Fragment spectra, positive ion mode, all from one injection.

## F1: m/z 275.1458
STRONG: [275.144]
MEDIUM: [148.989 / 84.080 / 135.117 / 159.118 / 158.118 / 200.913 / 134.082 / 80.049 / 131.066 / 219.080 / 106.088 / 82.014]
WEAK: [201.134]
Fragments with one fitting formula: 135.117 C10H15+, 84.080 C5H10N+. Possible markers: 84.080 (lysine or pipecolate immonium).

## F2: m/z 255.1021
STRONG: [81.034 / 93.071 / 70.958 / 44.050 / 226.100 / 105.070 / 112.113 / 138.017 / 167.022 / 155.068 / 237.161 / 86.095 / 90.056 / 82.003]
Fragments with one fitting formula: 105.070 C8H9+, 81.034 C5H5O+, 44.050 C2H6N+.

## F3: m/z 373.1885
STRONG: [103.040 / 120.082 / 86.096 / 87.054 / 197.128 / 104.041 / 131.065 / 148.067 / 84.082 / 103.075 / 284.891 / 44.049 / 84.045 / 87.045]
Fragments with one fitting formula: 87.054 C3H7N2O+, 87.045 C4H7O2+, 86.096 C5H12N+, 84.082 C5H10N+, 84.045 C4H6NO+, 44.049 C2H6N+. Possible markers: 86.096 (leucine or isoleucine immonium), 84.082 (lysine or pipecolate immonium), 84.045 (glutamate or glutamine fragment).

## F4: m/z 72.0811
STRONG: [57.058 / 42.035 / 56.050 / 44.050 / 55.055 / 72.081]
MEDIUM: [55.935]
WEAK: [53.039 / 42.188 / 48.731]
Ion C4H10N+, likely [M+H]+ of C4H9N; structure open. (p = 0.97).
Assigned peaks: 42.035 = C2H4N+ (C2H6 lost); 44.050 = C2H6N+ (C2H4 lost); 55.055 = C4H7+ (NH3 lost); 56.050 = C3H6N+ (CH4 lost); 72.081 = C4H10N+ precursor

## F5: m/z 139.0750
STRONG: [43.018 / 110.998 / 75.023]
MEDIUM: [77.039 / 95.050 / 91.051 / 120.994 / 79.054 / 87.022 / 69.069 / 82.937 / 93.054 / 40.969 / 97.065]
Ion C8H11O2+, likely [M+H]+ of C8H10O2; structure open. (p = 0.85).
Assigned peaks: 43.018 = C2H3O+ (C6H8O lost); 69.069 = C5H9+ (C3H2O2 lost); 77.039 = C6H5+ (C2H6O2 lost); 79.054 = C6H7+ (C2H4O2 lost); 95.050 = C6H7O+ (C2H4O lost); 97.065 = C6H9O+ (C2H2O lost)

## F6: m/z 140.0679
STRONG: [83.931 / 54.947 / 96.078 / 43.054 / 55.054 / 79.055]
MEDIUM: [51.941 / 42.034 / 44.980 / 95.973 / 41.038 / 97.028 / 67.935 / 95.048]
Precursor loses CO2 to 96.078. Fragments with one fitting formula: 79.055 C6H7+, 55.054 C4H7+, 43.054 C3H7+, 42.034 C2H4N+, 41.038 C3H5+.

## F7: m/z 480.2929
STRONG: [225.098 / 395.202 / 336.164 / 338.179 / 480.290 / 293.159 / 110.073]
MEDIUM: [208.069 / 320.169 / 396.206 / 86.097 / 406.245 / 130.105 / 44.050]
Fragments with one fitting formula: 86.097 C5H12N+, 44.050 C2H6N+.

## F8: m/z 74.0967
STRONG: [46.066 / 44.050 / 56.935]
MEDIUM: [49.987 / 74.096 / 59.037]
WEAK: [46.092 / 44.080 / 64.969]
Best ion formula, uncertain: C4H12N+. (p = 0.50).
Assigned peaks: 44.050 = C2H6N+ (C2H6 lost); 46.066 = C2H8N+ (C2H4 lost); 74.096 = C4H12N+ precursor

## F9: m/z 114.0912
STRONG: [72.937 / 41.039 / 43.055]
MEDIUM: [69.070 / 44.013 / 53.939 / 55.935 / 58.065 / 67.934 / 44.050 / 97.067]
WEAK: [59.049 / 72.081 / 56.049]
Ion C6H12NO+, likely [M+H]+ of C6H11NO; structure open. Some main peaks are unassigned, so the spectrum may be mixed.

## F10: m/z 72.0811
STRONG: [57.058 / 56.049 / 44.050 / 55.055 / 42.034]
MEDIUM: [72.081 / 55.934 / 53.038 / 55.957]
Best ion formula, uncertain: C4H10N+. (p = 0.64).
Assigned peaks: 42.034 = C2H4N+ (C2H6 lost); 44.050 = C2H6N+ (C2H4 lost); 55.055 = C4H7+ (NH3 lost); 56.049 = C3H6N+ (CH4 lost); 72.081 = C4H10N+ precursor

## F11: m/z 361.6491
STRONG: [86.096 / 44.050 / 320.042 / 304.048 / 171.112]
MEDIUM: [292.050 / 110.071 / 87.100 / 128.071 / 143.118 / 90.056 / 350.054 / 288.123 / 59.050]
Fragments with one fitting formula: 128.071 C6H10NO2+, 90.056 C3H8NO2+, 86.096 C5H12N+, 59.050 C3H7O+, 44.050 C2H6N+. Possible markers: 86.096 (leucine or isoleucine immonium).

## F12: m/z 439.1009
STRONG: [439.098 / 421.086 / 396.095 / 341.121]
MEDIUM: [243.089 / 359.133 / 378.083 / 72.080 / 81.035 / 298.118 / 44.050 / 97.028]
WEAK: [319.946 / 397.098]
Ion C17H20N4O8P+, likely [M+H]+ of C17H19N4O8P; structure open. Class: Pteridines and derivatives. A better scan would help confirm this. (p = 0.86).
Ranked candidates: Cc1cc2nc3c(O)nc(=O)nc-3n(CC(O)C(O)C3COP(=O)(O)O3)c2cc1C as [M+H]+ 0.16; flavin mononucleotide, Cc1cc2nc3c(O)nc(=O)nc-3n(CC(O)C(O)C(O)COP(=O)(O)O)c2cc1C as [M+H-H2O]+ 0.03; something else 0.81
Assigned peaks: 44.050 = C2H6N+; 72.080 = C4H10N+; 97.028 = C5H5O2+; 298.118 = C16H16N3O3+; 359.133 = C17H19N4O5+ (HPO3 lost); 378.083 = C16H17N3O6P+ (CH3NO2 lost); 396.095 = C16H19N3O7P+ (HNCO lost); 439.098 = C17H20N4O8P+ precursor

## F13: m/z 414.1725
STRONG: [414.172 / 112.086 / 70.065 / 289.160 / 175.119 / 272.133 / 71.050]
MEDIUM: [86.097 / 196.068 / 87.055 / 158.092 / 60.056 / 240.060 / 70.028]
Formula candidates: C15H24N7O7+ 0.12. Fragments with one fitting formula: 87.055 C3H7N2O+, 86.097 C5H12N+, 71.050 C4H7O+, 70.065 C4H8N+, 70.028 C3H4NO+. Possible markers: 70.065 (proline immonium).

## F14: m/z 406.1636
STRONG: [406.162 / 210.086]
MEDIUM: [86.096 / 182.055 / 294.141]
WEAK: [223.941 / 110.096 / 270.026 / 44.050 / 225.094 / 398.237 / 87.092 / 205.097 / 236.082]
Formula candidates: C16H28N3O7S+ 0.23. Fragments with one fitting formula: 110.096 C7H12N+, 87.092 C4H11N2+, 86.096 C5H12N+, 44.050 C2H6N+. Possible markers: 86.096 (leucine or isoleucine immonium).

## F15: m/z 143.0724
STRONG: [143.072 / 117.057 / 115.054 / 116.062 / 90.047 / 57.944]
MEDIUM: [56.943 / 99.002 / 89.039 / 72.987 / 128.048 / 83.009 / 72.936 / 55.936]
Precursor loses HCN to 116.062. Fragments with one fitting formula: 115.054 C9H7+, 89.039 C7H5+.

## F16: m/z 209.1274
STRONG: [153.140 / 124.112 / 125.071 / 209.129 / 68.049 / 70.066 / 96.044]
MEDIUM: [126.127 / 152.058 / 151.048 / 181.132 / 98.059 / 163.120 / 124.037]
Best ion formula, uncertain: C11H17N2O2+. (p = 0.78).
Assigned peaks: 68.049 = C4H6N+; 70.066 = C4H8N+; 96.044 = C5H6NO+; 98.059 = C5H8NO+; 124.112 = C8H14N+ (C3H3NO2 lost); 125.071 = C6H9N2O+ (C5H8O lost); 126.127 = C8H16N+ (C3HNO2 lost); 152.058 = C7H8N2O2+•; 181.132 = C10H17N2O+ (CO lost); 209.129 = C11H17N2O2+ precursor

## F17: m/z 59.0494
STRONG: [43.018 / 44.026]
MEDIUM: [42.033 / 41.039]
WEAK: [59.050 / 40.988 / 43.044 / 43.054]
Best ion formula, uncertain: C3H7O+. (p = 0.50).
Ranked candidates for C3H6O [M+H]+: Propanal, CCC=O 0.17; something else 0.83
Assigned peaks: 41.039 = C3H5+ (H2O lost); 43.018 = C2H3O+ (CH4 lost); 59.050 = C3H7O+ precursor

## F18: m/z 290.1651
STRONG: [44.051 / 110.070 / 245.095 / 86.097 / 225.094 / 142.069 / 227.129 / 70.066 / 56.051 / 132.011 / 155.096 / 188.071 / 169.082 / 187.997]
Fragments with one fitting formula: 86.097 C5H12N+, 70.066 C4H8N+. Possible markers: 86.097 (leucine or isoleucine immonium), 70.066 (proline immonium).

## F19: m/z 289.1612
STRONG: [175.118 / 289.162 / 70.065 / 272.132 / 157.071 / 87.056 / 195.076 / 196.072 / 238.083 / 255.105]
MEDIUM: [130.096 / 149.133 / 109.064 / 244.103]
Precursor loses C2H7N to 244.103. Fragments with one fitting formula: 149.133 C11H17+, 130.096 C5H12N3O+, 87.056 C3H7N2O+, 70.065 C4H8N+. Possible markers: 70.065 (proline immonium).

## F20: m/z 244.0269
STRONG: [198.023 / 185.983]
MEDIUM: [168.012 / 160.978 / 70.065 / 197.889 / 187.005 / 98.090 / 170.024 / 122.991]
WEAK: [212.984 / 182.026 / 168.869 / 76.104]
Formula candidates: C9H10NO5S+ 0.92. If right, neutral C9H9NO5S, [M+H]+. Assuming C9H10NO5S+: fragments: 212.984 C8H5O5S+, 198.023 C8H8NO3S+, 187.005 C7H7O4S+, 182.026 C8H8NO2S+, 168.012 C7H6NO2S+.

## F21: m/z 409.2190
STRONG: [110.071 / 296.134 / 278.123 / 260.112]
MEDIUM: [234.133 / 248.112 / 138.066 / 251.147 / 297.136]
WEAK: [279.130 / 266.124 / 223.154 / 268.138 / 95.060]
Best ion formula, uncertain: C18H29N6O5+. (p = 0.62).
Assigned peaks: 110.071 = C5H8N3+; 138.066 = C6H8N3O+; 248.112 = C11H14N5O2+; 260.112 = C12H14N5O2+; 266.124 = C11H16N5O3+; 268.138 = C11H18N5O3+; 278.123 = C12H16N5O3+; 296.134 = C12H18N5O4+

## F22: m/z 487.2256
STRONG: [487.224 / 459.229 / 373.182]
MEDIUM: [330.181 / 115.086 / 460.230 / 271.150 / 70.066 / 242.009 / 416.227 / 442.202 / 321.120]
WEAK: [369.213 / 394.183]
Formula candidates: C26H35N2O5S+ 0.10. Precursor loses CO to 459.229, CH3NO to 442.202. Fragments with one fitting formula: 115.086 C5H11N2O+, 70.066 C4H8N+.

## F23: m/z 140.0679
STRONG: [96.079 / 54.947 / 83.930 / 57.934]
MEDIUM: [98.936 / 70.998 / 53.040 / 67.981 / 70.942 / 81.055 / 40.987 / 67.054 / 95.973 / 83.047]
Best ion formula, uncertain: C5H11NNaO2+. The call may need more than this one scan. Some main peaks are unassigned, so the spectrum may be mixed.

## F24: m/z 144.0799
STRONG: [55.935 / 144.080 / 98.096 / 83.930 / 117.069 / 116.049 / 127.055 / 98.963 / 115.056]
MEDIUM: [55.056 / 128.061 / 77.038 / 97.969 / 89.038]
Best ion formula, uncertain: C10H10N+. Some main peaks are unassigned, so the spectrum may be mixed.

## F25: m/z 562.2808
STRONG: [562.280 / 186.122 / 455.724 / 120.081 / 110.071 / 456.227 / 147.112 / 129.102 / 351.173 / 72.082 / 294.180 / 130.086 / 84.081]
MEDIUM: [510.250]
Fragments with one fitting formula: 147.112 C6H15N2O2+, 120.081 C8H10N+, 84.081 C5H10N+, 72.082 C4H10N+. Possible markers: 120.081 (phenylalanine immonium), 84.081 (lysine or pipecolate immonium).

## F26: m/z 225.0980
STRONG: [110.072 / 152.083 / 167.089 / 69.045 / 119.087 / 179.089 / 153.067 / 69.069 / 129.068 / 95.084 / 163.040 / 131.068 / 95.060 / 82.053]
Ion formula C9H13N4O3+; adduct and structure open. A better scan would help confirm this.

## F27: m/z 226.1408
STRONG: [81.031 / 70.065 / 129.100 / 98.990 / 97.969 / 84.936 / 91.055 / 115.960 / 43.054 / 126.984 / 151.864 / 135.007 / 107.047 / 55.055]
Fragments with one fitting formula: 70.065 C4H8N+, 55.055 C4H7+, 43.054 C3H7+. Possible markers: 70.065 (proline immonium).

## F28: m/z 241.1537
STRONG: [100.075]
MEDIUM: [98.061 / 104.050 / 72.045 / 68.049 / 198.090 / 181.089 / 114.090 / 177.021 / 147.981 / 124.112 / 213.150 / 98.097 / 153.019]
Best ion formula, uncertain: C12H21N2O3+. (p = 0.53).
Ranked candidates for C12H20N2O3 [M+H]+: Methylcordysinin A, COC1CCC2C(=O)NC(CC(C)C)C(=O)N12 0.07; Gallaecimonamide B, COC12CCCN1C(=O)C(CC(C)C)NC2=O 0.04; something else 0.89
Assigned peaks: 68.049 = C4H6N+; 72.045 = C3H6NO+; 98.061 = C5H8NO+; 98.097 = C6H12N+; 100.075 = C5H10NO+; 104.050 = C7H6N+; 114.090 = C6H12NO+; 124.112 = C8H14N+

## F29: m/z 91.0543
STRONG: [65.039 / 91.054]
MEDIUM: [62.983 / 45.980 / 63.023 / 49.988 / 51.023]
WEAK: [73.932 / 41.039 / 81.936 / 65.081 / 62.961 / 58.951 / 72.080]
Best ion formula, uncertain: C7H7+. The call may need more than this one scan. (p = 0.83).
Assigned peaks: 41.039 = C3H5+ (C4H2 lost); 51.023 = C4H3+ (C3H4 lost); 63.023 = C5H3+ (C2H4 lost); 65.039 = C5H5+ (C2H2 lost); 91.054 = C7H7+ precursor

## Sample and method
Organism or sample type: Homo sapiens
Acquired on: 6545 Q-TOF LC/MS
Study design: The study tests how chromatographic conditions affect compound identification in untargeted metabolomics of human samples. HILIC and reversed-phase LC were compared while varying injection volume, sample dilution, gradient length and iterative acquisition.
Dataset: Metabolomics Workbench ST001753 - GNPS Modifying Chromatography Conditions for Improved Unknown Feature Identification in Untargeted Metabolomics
Tags: GNPS
Repository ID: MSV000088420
